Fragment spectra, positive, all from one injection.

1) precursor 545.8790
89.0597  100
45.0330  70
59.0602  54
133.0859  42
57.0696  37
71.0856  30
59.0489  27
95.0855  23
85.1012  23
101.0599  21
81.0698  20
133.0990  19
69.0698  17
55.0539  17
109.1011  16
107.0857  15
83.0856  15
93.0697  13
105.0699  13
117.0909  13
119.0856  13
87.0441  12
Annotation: By mass alone: 119.0856 C9H11+, 117.0909 C6H13O2+, 109.1011 C8H13+, 107.0857 C8H11+, 105.0699 C8H9+, 101.0599 C5H9O2+, 95.0855 C7H11+, 93.0697 C7H9+, 89.0597 C4H9O2+, 87.0441 C4H7O2+, 85.1012 C6H13+, 83.0856 C6H11+, 81.0698 C6H9+, 71.0856 C5H11+, 69.0698 C5H9+, 59.0602 C2H7N2+, 59.0489 C3H7O+, 57.0696 C4H9+, 55.0539 C4H7+. RT = 13.7 min

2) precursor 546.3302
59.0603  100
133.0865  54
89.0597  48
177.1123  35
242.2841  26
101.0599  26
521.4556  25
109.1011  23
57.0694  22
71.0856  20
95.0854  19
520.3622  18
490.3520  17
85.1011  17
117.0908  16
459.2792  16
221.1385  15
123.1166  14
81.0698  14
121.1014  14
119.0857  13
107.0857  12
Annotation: By mass alone: 123.1166 C9H15+, 121.1014 C9H13+, 119.0857 C9H11+, 117.0908 C6H13O2+, 109.1011 C8H13+, 107.0857 C8H11+, 101.0599 C5H9O2+, 95.0854 C7H11+, 89.0597 C4H9O2+, 85.1011 C6H13+, 81.0698 C6H9+, 71.0856 C5H11+, 59.0603 C2H7N2+. RT = 13.7 min

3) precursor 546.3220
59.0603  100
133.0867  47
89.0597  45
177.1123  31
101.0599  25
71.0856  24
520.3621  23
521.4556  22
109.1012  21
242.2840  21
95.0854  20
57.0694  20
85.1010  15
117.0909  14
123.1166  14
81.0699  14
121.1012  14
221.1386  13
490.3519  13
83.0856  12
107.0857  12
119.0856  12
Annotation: By mass alone: 123.1166 C9H15+, 121.1012 C9H13+, 119.0856 C9H11+, 117.0909 C6H13O2+, 109.1012 C8H13+, 107.0857 C8H11+, 101.0599 C5H9O2+, 95.0854 C7H11+, 89.0597 C4H9O2+, 85.1010 C6H13+, 83.0856 C6H11+, 81.0699 C6H9+, 71.0856 C5H11+, 59.0603 C2H7N2+, 57.0694 C4H9+. RT = 13.7 min

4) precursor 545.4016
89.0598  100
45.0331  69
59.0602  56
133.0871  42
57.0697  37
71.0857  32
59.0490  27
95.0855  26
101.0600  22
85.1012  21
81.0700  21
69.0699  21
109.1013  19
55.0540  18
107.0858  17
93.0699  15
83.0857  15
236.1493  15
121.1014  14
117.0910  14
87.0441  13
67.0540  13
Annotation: By mass alone: 121.1014 C9H13+, 117.0910 C6H13O2+, 109.1013 C8H13+, 107.0858 C8H11+, 101.0600 C5H9O2+, 95.0855 C7H11+, 93.0699 C7H9+, 89.0598 C4H9O2+, 87.0441 C4H7O2+, 85.1012 C6H13+, 83.0857 C6H11+, 81.0700 C6H9+, 71.0857 C5H11+, 69.0699 C5H9+, 67.0540 C5H7+, 59.0602 C2H7N2+, 59.0490 C3H7O+, 57.0697 C4H9+, 55.0540 C4H7+, 45.0331 C2H5O+. Candidate ion formulas, none certain: C26H53N6O6+ (94% of fragment height). RT = 13.7 min

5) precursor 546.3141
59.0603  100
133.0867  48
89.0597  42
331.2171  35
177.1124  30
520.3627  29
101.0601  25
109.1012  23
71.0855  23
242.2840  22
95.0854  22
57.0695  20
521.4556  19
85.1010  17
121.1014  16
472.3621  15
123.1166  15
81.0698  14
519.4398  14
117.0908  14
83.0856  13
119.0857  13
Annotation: By mass alone: 123.1166 C9H15+, 121.1014 C9H13+, 119.0857 C9H11+, 117.0908 C6H13O2+, 109.1012 C8H13+, 101.0601 C5H9O2+, 95.0854 C7H11+, 89.0597 C4H9O2+, 85.1010 C6H13+, 83.0856 C6H11+, 81.0698 C6H9+, 71.0855 C5H11+, 59.0603 C2H7N2+, 57.0695 C4H9+. RT = 13.7 min

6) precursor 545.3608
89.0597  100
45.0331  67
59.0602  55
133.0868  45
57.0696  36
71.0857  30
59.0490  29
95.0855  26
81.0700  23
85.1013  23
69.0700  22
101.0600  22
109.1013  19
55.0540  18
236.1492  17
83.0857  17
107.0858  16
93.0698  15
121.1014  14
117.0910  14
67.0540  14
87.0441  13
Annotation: By mass alone: 121.1014 C9H13+, 117.0910 C6H13O2+, 109.1013 C8H13+, 107.0858 C8H11+, 101.0600 C5H9O2+, 95.0855 C7H11+, 93.0698 C7H9+, 89.0597 C4H9O2+, 87.0441 C4H7O2+, 85.1013 C6H13+, 83.0857 C6H11+, 81.0700 C6H9+, 71.0857 C5H11+, 69.0700 C5H9+, 67.0540 C5H7+, 59.0602 C2H7N2+, 59.0490 C3H7O+, 57.0696 C4H9+, 55.0540 C4H7+, 45.0331 C2H5O+. Candidate ion formulas, none certain: C28H53N2O6S+ (94% of fragment height). RT = 13.7 min

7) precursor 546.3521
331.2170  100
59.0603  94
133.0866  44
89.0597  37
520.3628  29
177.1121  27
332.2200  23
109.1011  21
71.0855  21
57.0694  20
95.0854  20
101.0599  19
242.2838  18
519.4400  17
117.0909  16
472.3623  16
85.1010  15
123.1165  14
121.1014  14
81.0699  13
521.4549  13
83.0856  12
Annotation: By mass alone: 123.1165 C9H15+, 121.1014 C9H13+, 117.0909 C6H13O2+, 109.1011 C8H13+, 101.0599 C5H9O2+, 95.0854 C7H11+, 89.0597 C4H9O2+, 85.1010 C6H13+, 83.0856 C6H11+, 81.0699 C6H9+, 71.0855 C5H11+, 59.0603 C2H7N2+. RT = 13.7 min

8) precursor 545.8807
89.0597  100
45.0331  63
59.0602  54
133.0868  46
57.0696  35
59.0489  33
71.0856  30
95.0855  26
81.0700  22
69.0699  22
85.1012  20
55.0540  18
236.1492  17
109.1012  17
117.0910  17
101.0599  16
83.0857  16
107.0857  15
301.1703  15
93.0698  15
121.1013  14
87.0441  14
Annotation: By mass alone: 121.1013 C9H13+, 117.0910 C6H13O2+, 109.1012 C8H13+, 107.0857 C8H11+, 101.0599 C5H9O2+, 95.0855 C7H11+, 93.0698 C7H9+, 89.0597 C4H9O2+, 87.0441 C4H7O2+, 85.1012 C6H13+, 83.0857 C6H11+, 81.0700 C6H9+, 71.0856 C5H11+, 69.0699 C5H9+, 59.0602 C2H7N2+, 59.0489 C3H7O+, 57.0696 C4H9+, 55.0540 C4H7+, 45.0331 C2H5O+. RT = 13.7 min

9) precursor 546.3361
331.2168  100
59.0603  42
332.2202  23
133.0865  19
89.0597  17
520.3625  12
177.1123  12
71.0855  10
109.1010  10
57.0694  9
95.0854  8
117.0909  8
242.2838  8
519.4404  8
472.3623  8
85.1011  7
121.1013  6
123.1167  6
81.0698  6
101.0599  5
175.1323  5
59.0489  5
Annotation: By mass alone: 123.1167 C9H15+, 121.1013 C9H13+, 117.0909 C6H13O2+, 109.1010 C8H13+, 101.0599 C5H9O2+, 95.0854 C7H11+, 89.0597 C4H9O2+, 85.1011 C6H13+, 81.0698 C6H9+, 71.0855 C5H11+, 59.0603 C2H7N2+, 59.0489 C3H7O+. RT = 13.7 min

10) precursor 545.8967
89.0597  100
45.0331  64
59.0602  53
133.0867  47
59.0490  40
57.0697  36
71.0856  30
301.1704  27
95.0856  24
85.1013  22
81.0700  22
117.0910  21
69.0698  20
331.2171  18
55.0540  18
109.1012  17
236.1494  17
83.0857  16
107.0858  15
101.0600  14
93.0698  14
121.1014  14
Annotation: By mass alone: 121.1014 C9H13+, 117.0910 C6H13O2+, 109.1012 C8H13+, 107.0858 C8H11+, 101.0600 C5H9O2+, 95.0856 C7H11+, 93.0698 C7H9+, 89.0597 C4H9O2+, 85.1013 C6H13+, 83.0857 C6H11+, 81.0700 C6H9+, 71.0856 C5H11+, 69.0698 C5H9+, 59.0602 C2H7N2+, 59.0490 C3H7O+, 57.0697 C4H9+, 55.0540 C4H7+, 45.0331 C2H5O+. RT = 13.7 min

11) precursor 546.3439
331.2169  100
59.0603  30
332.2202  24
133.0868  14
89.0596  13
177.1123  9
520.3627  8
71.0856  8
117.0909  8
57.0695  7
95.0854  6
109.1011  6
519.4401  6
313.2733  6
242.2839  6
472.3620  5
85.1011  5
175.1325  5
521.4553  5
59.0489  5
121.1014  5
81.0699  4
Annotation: By mass alone: 117.0909 C6H13O2+, 109.1011 C8H13+, 95.0854 C7H11+, 89.0596 C4H9O2+, 85.1011 C6H13+, 71.0856 C5H11+, 59.0603 C2H7N2+, 57.0695 C4H9+. RT = 13.7 min

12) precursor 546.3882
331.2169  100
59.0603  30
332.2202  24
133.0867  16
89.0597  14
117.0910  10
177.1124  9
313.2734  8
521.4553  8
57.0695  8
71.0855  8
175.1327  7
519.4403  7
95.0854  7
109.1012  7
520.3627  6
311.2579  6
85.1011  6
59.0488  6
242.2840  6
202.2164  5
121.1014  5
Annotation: By mass alone: 117.0910 C6H13O2+, 109.1012 C8H13+, 95.0854 C7H11+, 89.0597 C4H9O2+, 85.1011 C6H13+, 71.0855 C5H11+, 59.0603 C2H7N2+, 59.0488 C3H7O+, 57.0695 C4H9+. RT = 13.7 min

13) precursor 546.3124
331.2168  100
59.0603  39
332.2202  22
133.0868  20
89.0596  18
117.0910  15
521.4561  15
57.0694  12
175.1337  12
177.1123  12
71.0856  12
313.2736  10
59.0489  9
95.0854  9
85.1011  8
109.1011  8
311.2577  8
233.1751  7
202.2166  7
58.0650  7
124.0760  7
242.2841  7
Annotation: By mass alone: 124.0760 C7H10NO+, 117.0910 C6H13O2+, 109.1011 C8H13+, 95.0854 C7H11+, 89.0596 C4H9O2+, 85.1011 C6H13+, 71.0856 C5H11+, 59.0603 C2H7N2+, 59.0489 C3H7O+, 58.0650 C3H8N+. RT = 13.8 min

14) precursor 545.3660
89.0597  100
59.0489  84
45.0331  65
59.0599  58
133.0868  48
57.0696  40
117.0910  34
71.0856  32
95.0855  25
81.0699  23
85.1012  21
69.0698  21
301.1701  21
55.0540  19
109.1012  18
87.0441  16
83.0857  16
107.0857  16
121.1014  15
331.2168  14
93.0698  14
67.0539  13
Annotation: By mass alone: 121.1014 C9H13+, 117.0910 C6H13O2+, 109.1012 C8H13+, 107.0857 C8H11+, 95.0855 C7H11+, 93.0698 C7H9+, 89.0597 C4H9O2+, 87.0441 C4H7O2+, 85.1012 C6H13+, 83.0857 C6H11+, 81.0699 C6H9+, 71.0856 C5H11+, 69.0698 C5H9+, 67.0539 C5H7+, 59.0489 C3H7O+, 57.0696 C4H9+, 55.0540 C4H7+, 45.0331 C2H5O+. RT = 13.8 min

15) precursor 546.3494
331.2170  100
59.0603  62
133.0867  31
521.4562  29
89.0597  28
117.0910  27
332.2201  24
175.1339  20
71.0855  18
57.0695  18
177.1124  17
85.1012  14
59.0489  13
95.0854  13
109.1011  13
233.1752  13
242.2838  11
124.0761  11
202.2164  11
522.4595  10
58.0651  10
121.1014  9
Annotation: By mass alone: 124.0761 C7H10NO+, 121.1014 C9H13+, 117.0910 C6H13O2+, 109.1011 C8H13+, 95.0854 C7H11+, 89.0597 C4H9O2+, 85.1012 C6H13+, 71.0855 C5H11+, 59.0603 C2H7N2+, 59.0489 C3H7O+, 58.0651 C3H8N+, 57.0695 C4H9+. RT = 13.8 min

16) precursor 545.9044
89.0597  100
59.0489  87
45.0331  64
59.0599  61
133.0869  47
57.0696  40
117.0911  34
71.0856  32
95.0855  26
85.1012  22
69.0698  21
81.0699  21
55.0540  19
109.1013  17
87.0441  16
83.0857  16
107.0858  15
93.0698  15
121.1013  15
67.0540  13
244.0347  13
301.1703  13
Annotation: By mass alone: 121.1013 C9H13+, 117.0911 C6H13O2+, 109.1013 C8H13+, 107.0858 C8H11+, 95.0855 C7H11+, 93.0698 C7H9+, 89.0597 C4H9O2+, 87.0441 C4H7O2+, 85.1012 C6H13+, 83.0857 C6H11+, 81.0699 C6H9+, 71.0856 C5H11+, 69.0698 C5H9+, 67.0540 C5H7+, 59.0489 C3H7O+, 57.0696 C4H9+, 55.0540 C4H7+, 45.0331 C2H5O+. RT = 13.8 min

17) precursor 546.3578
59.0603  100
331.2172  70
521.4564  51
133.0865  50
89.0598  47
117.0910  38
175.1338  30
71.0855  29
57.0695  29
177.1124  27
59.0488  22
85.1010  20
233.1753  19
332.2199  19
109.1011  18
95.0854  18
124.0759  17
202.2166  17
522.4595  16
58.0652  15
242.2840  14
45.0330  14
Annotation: By mass alone: 124.0759 C7H10NO+, 117.0910 C6H13O2+, 109.1011 C8H13+, 95.0854 C7H11+, 89.0598 C4H9O2+, 85.1010 C6H13+, 71.0855 C5H11+, 59.0603 C2H7N2+, 59.0488 C3H7O+, 58.0652 C3H8N+, 57.0695 C4H9+. RT = 13.8 min

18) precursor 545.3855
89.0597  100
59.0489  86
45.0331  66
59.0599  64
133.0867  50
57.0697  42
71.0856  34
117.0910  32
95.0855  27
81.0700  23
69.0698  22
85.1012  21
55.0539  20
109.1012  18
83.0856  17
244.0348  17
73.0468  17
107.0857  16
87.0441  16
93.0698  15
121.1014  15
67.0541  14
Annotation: By mass alone: 121.1014 C9H13+, 117.0910 C6H13O2+, 109.1012 C8H13+, 107.0857 C8H11+, 95.0855 C7H11+, 93.0698 C7H9+, 89.0597 C4H9O2+, 87.0441 C4H7O2+, 85.1012 C6H13+, 83.0856 C6H11+, 81.0700 C6H9+, 71.0856 C5H11+, 69.0698 C5H9+, 67.0541 C5H7+, 59.0489 C3H7O+, 57.0697 C4H9+, 55.0539 C4H7+, 45.0331 C2H5O+. Candidate ion formulas, none certain: C30H57O6S+ (83% of fragment height). RT = 13.8 min

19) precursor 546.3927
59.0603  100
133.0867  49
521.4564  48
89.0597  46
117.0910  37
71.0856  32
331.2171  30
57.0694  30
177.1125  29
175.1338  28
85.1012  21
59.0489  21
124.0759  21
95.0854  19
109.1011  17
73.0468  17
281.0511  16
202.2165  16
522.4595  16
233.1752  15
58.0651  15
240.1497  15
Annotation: By mass alone: 124.0759 C7H10NO+, 117.0910 C6H13O2+, 109.1011 C8H13+, 95.0854 C7H11+, 89.0597 C4H9O2+, 85.1012 C6H13+, 71.0856 C5H11+, 59.0603 C2H7N2+, 59.0489 C3H7O+, 58.0651 C3H8N+. RT = 13.8 min

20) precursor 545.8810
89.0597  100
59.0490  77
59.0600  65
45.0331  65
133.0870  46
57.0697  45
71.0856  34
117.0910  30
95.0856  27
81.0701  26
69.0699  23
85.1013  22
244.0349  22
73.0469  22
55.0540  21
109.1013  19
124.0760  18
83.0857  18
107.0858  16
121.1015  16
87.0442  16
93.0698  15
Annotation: By mass alone: 124.0760 C7H10NO+, 121.1015 C9H13+, 117.0910 C6H13O2+, 109.1013 C8H13+, 107.0858 C8H11+, 95.0856 C7H11+, 93.0698 C7H9+, 89.0597 C4H9O2+, 87.0442 C4H7O2+, 85.1013 C6H13+, 83.0857 C6H11+, 81.0701 C6H9+, 71.0856 C5H11+, 69.0699 C5H9+, 59.0600 C2H7N2+, 59.0490 C3H7O+, 57.0697 C4H9+, 55.0540 C4H7+, 45.0331 C2H5O+. RT = 13.8 min

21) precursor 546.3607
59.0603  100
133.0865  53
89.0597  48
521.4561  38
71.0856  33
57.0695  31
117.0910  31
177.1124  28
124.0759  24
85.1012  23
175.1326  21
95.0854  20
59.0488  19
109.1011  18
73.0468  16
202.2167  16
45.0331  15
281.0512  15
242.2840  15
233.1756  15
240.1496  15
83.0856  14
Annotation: By mass alone: 124.0759 C7H10NO+, 117.0910 C6H13O2+, 109.1011 C8H13+, 95.0854 C7H11+, 89.0597 C4H9O2+, 85.1012 C6H13+, 83.0856 C6H11+, 71.0856 C5H11+, 59.0603 C2H7N2+, 59.0488 C3H7O+, 57.0695 C4H9+, 45.0331 C2H5O+. RT = 13.8 min

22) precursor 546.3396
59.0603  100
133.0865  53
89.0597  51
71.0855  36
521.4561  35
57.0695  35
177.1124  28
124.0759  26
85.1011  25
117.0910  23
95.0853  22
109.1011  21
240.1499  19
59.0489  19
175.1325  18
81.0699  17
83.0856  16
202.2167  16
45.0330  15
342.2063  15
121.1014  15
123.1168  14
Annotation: By mass alone: 124.0759 C7H10NO+, 123.1168 C9H15+, 121.1014 C9H13+, 117.0910 C6H13O2+, 109.1011 C8H13+, 95.0853 C7H11+, 89.0597 C4H9O2+, 85.1011 C6H13+, 83.0856 C6H11+, 81.0699 C6H9+, 71.0855 C5H11+, 59.0603 C2H7N2+, 59.0489 C3H7O+, 57.0695 C4H9+. RT = 13.8 min

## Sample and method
Study organism: Water
Sample: material: river water passive sampler extract; method: pre-defined method, reversed-phase LC-HRMS
